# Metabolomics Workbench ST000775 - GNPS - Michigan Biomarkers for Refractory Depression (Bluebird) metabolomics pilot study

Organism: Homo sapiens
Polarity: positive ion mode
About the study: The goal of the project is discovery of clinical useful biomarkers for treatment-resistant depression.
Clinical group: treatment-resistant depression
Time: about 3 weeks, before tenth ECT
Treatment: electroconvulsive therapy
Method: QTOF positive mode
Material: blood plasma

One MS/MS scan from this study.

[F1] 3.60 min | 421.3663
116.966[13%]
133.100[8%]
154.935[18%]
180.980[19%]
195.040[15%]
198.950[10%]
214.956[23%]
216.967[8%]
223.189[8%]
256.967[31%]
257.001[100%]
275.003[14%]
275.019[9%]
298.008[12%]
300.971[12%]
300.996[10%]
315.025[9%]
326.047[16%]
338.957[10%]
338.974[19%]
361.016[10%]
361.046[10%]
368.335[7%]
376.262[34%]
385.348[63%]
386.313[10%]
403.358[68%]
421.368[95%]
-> Likely formula C27H48O3 ([M+H]+, ion C27H49O3+).
